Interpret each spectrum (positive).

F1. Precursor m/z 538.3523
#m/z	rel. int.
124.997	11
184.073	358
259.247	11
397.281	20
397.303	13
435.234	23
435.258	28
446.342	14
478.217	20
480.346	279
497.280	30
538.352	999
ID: C26H53NO8P+; most likely C26H52NO8P as [M+H]+. No structure assigned. Class: Glycerophospholipids. Estimated probability 0.72. Elutes at 1.8 min.

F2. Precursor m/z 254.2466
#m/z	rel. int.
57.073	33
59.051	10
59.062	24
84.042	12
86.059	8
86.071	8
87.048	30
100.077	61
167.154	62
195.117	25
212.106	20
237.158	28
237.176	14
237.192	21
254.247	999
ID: By mass alone: 86.059 C4H8NO+. Formula: undetermined. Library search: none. Elutes at 1.9 min.

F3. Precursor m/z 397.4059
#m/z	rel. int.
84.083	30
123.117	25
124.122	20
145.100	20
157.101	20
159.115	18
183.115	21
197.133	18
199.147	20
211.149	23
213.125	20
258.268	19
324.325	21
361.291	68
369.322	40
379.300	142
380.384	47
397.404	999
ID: By mass alone: 157.101 C12H13+, 123.117 C9H15+. Formula: undetermined. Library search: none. Elutes at 1.9 min.

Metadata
Species: Mus musculus
Study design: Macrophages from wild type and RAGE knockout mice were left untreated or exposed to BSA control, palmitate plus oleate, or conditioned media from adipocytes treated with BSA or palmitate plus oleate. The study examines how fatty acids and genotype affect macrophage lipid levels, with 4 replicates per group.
Method: QTOF positive mode
Material: macrophages
Genotype: wild type
Treatment: BSA (control)
Project: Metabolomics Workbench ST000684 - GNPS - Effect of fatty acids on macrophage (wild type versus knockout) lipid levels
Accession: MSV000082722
